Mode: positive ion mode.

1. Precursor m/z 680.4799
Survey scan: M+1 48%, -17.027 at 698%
- 91.948=37
- 91.954=39
- 174.921=16
- 252.870=18
- 491.229=20
- 495.267=100 <C30H40O4P+ loss of C12H27N>
- 551.333=85 <C34H48O4P+ loss of C8H19N>
- 607.392=33 <C38H56O4P+ loss of C4H11N>
Interpretation: Tentatively Tris(2,4-di-tert-butylphenyl)phosphate, CC(C)(C)c1ccc(OP(=O)(Oc2ccc(C(C)(C)C)cc2C(C)(C)C)Oc2ccc(C(C)(C)C)cc2C(C)(C)C)c(C(C)(C)C)c1 (C42H63O4P, [M+NH4]+). Confidence 0.50. RT 10.0 min. Collision energy 27.5.
Candidates for C42H63O4P [M+NH4]+, with the chance of each: Tris(2,4-di-tert-butylphenyl)phosphate, CC(C)(C)c1ccc(OP(=O)(Oc2ccc(C(C)(C)C)cc2C(C)(C)C)Oc2ccc(C(C)(C)C)cc2C(C)(C)C)c(C(C)(C)C)c1, p=0.50 | tris(3,5-ditert-butylphenyl) phosphate, CC(C)(C)c1cc(OP(=O)(Oc2cc(C(C)(C)C)cc(C(C)(C)C)c2)Oc2cc(C(C)(C)C)cc(C(C)(C)C)c2)cc(C(C)(C)C)c1, p=0.05 | tris(3,4-ditert-butylphenyl) phosphate, CC(C)(C)c1ccc(OP(=O)(Oc2ccc(C(C)(C)C)c(C(C)(C)C)c2)Oc2ccc(C(C)(C)C)c(C(C)(C)C)c2)cc1C(C)(C)C, p=0.04 | tris(2,5-ditert-butylphenyl) phosphate, CC(C)(C)c1ccc(C(C)(C)C)c(OP(=O)(Oc2cc(C(C)(C)C)ccc2C(C)(C)C)Oc2cc(C(C)(C)C)ccc2C(C)(C)C)c1, p=0.03 | other, p=0.38

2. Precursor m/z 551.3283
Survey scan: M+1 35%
- 55.029=6
- 57.070=9 <C4H9+>
- 91.953=13
- 255.844=3
- 327.081=6 <C18H16O4P+>
- 383.142=32 <C22H24O4P+ loss of C12H24>
- 439.149=5
- 439.205=76 <C26H32O4P+ loss of C8H16>
- 495.267=100 <C30H40O4P+ loss of C4H8>
Interpretation: Tentatively bis(2,4-ditert-butylphenyl) phenyl phosphate, CC(C)(C)c1ccc(OP(=O)(Oc2ccccc2)Oc2ccc(C(C)(C)C)cc2C(C)(C)C)c(C(C)(C)C)c1 (C34H47O4P, [M+H]+). Likely class: Organic phosphoric acids and derivatives. Confidence 0.54. RT 10.0 min. Collision energy 27.5.
Candidates for C34H47O4P [M+H]+, with the chance of each: bis(2,4-ditert-butylphenyl) phenyl phosphate, CC(C)(C)c1ccc(OP(=O)(Oc2ccccc2)Oc2ccc(C(C)(C)C)cc2C(C)(C)C)c(C(C)(C)C)c1, p=0.54 | other, p=0.46

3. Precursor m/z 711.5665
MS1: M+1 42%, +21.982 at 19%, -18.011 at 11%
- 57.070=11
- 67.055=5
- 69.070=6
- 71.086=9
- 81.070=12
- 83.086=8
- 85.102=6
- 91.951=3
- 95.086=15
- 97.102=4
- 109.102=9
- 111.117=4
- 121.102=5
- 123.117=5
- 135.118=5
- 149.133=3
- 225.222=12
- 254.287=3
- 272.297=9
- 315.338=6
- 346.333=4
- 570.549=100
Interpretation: Mass differences fit C2H8NO4P to 570.549. Fragments with one fitting formula: 135.118 C10H15+, 121.102 C9H13+, 109.102 C8H13+, 95.086 C7H11+, 85.102 C6H13+, 83.086 C6H11+, 81.070 C6H9+, 71.086 C5H11+, 69.070 C5H9+, 57.070 C4H9+. Formula candidates: C44H75N2O5+, score 0.11. RT 10.0 min. Collision energy 27.5.

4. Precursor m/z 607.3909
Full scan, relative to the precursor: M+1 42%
- 55.029=5
- 57.070=4 <C4H9+>
- 91.951=4
- 383.142=9 <C22H24O4P+>
- 439.204=42 <C26H32O4P+ loss of C12H24>
- 495.268=100 <C30H40O4P+ loss of C8H16>
- 551.331=16 <C34H48O4P+ loss of C4H8>
Interpretation: Ion C38H56O4P+, likely [M+H]+ of C38H55O4P; structure open. Likely class: Organic phosphoric acids and derivatives. Confidence 0.88. RT 10.0 min. Collision energy 27.5.
Candidates for C38H55O4P [M+H]+, with the chance of each: CC(C)(C)c1ccc(OP(=O)(Oc2ccc(C(C)(C)C)cc2C(C)(C)C)Oc2ccc(C(C)(C)C)cc2C(C)(C)C)cc1 (in silico), p=0.16 | (2-tert-butylphenyl) bis(2,4-ditert-butylphenyl) phosphate, CC(C)(C)c1ccc(OP(=O)(Oc2ccccc2C(C)(C)C)Oc2ccc(C(C)(C)C)cc2C(C)(C)C)c(C(C)(C)C)c1, p=0.04 | other, p=0.80

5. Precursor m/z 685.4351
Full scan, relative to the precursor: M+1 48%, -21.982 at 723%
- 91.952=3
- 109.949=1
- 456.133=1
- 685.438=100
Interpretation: Tentative composition C42H63NaO4P+. This ion alone may not settle the call. RT 10.0 min. Collision energy 27.5.

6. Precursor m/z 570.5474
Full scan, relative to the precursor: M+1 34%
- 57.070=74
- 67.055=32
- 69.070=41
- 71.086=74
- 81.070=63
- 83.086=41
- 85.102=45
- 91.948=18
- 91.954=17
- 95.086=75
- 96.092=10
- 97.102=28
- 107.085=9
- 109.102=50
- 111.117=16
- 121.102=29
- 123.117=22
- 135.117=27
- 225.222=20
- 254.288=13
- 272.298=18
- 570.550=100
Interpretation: Formula candidates: C35H72NO4+, score 0.52. If C35H72NO4+: assigned ions: 225.222 C15H29O+, 135.117 C10H15+, 123.117 C9H15+, 121.102 C9H13+, 111.117 C8H15+, 109.102 C8H13+, 107.085 C8H11+, 97.102 C7H13+, 95.086 C7H11+, 85.102 C6H13+, 83.086 C6H11+, 81.070 C6H9+, 71.086 C5H11+, 69.070 C5H9+, 67.055 C5H7+, 57.070 C4H9+. RT 10.0 min. Collision energy 27.5.

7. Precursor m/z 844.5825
- 60.081=2
- 86.097=13 <C5H12N+>
- 91.952=6
- 146.982=16
- 184.074=100 <C5H15NO4P+>
- 593.541=3
- 639.544=2
- 661.520=15
- 785.505=3
Interpretation: Tentative composition C49H83NO8P+. The spectrum may be mixed. RT 10.0 min. Collision energy 27.5.

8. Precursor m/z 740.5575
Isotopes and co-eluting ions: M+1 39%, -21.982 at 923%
- 57.034=12 <C3H5O+>
- 57.070=32 <C4H9+>
- 69.070=17 <C5H9+>
- 71.086=25 <C5H11+>
- 82.970=13
- 83.086=17 <C6H11+>
- 85.101=29 <C6H13+>
- 86.097=68 <C5H12N+>
- 91.949=38
- 97.101=27 <C7H13+>
- 123.118=13 <C9H15+>
- 137.002=13
- 142.966=13
- 146.982=100 <C2H5NaO4P+>
- 307.036=12
- 535.509=67
- 557.495=20
- 604.361=13
- 681.488=70 <C37H71NaO7P+ loss of C3H9N>
- 685.604=15
- 715.307=15
- 740.557=15 <C40H80NNaO7P+ (precursor)>
Interpretation: Ion C40H80NNaO7P+, likely [M+Na]+ of C40H80NO7P; structure open. Likely class: Glycerophospholipids. Confidence 0.88. RT 10.0 min. Collision energy 27.5.

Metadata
Acquired on: Thermo Q Exactive Orbitrap
Study design: Mice on different diets (control, high-fat diet, linoleic acid-enriched diet) were treated with dimethyl fumarate or vehicle in an EAE model of multiple sclerosis. Plasma lipidomics tests how diet changes the response to dimethyl fumarate.
This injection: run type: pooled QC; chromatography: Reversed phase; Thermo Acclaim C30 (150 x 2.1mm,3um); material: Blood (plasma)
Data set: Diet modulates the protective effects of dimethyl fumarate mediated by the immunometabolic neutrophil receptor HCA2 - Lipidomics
